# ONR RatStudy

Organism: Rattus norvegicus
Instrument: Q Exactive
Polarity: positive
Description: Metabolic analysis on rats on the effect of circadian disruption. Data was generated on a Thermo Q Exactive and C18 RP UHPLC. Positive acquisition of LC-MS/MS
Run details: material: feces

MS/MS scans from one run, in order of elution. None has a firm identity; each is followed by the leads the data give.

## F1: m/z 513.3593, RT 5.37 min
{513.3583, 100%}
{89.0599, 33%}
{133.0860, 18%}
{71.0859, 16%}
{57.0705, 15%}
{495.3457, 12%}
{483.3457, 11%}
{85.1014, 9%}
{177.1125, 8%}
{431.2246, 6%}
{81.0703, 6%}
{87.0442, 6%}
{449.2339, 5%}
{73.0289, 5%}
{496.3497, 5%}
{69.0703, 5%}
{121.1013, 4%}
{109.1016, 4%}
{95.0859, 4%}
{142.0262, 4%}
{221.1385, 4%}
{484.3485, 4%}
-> Best ion formula, uncertain: C32H49O5+. A better scan would help confirm this. (p = 0.62).
Annotated peaks: m/z 513.3583 C32H49O5+ precursor | m/z 495.3457 C32H47O4+ (loss of H2O) | m/z 483.3457 C31H47O4+ (loss of CH2O) | m/z 142.0262 C6H6O4+• | m/z 121.1013 C9H13+ | m/z 109.1016 C8H13+ | m/z 95.0859 C7H11+ | m/z 87.0442 C4H7O2+ | m/z 85.1014 C6H13+ | m/z 81.0703 C6H9+ | m/z 73.0289 C3H5O2+ | m/z 71.0859 C5H11+ | m/z 69.0703 C5H9+ | m/z 57.0705 C4H9+

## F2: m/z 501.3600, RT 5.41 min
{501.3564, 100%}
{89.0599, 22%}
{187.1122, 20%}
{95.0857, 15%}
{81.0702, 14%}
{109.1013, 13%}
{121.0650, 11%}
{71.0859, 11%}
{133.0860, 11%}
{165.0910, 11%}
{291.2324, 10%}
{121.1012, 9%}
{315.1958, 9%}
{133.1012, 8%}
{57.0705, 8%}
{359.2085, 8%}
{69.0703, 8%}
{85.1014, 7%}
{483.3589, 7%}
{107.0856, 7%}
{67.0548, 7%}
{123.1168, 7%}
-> Best ion formula, uncertain: C31H49O5+. A better scan would help confirm this. (p = 0.60).
Annotated peaks: m/z 501.3564 C31H49O5+ precursor | m/z 315.1958 C20H27O3+ | m/z 291.2324 C19H31O2+ | m/z 187.1122 C13H15O+ | m/z 165.0910 C10H13O2+ | m/z 133.1012 C10H13+ | m/z 123.1168 C9H15+ | m/z 121.1012 C9H13+ | m/z 121.0650 C8H9O+ | m/z 109.1013 C8H13+ | m/z 107.0856 C8H11+ | m/z 95.0857 C7H11+ | m/z 85.1014 C6H13+ | m/z 81.0702 C6H9+ | m/z 71.0859 C5H11+ | m/z 69.0703 C5H9+ | m/z 67.0548 C5H7+ | m/z 57.0705 C4H9+

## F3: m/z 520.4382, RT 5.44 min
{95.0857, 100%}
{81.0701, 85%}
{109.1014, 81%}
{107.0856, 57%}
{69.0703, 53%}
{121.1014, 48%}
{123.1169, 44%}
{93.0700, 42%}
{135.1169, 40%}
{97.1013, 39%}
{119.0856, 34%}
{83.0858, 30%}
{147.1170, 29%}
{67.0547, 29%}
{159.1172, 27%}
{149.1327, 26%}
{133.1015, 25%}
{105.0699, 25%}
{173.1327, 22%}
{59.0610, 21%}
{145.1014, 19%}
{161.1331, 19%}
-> Best ion formula, uncertain: C32H58NO4+. A better scan would help confirm this. (p = 0.64).
Annotated peaks: m/z 173.1327 C13H17+ | m/z 161.1331 C12H17+ | m/z 159.1172 C12H15+ | m/z 149.1327 C11H17+ | m/z 147.1170 C11H15+ | m/z 145.1014 C11H13+ | m/z 135.1169 C10H15+ | m/z 133.1015 C10H13+ | m/z 123.1169 C9H15+ | m/z 121.1014 C9H13+ | m/z 119.0856 C9H11+ | m/z 109.1014 C8H13+ | m/z 107.0856 C8H11+ | m/z 105.0699 C8H9+ | m/z 97.1013 C7H13+ | m/z 95.0857 C7H11+ | m/z 93.0700 C7H9+ | m/z 83.0858 C6H11+ | m/z 81.0701 C6H9+ | m/z 69.0703 C5H9+ | m/z 67.0547 C5H7+
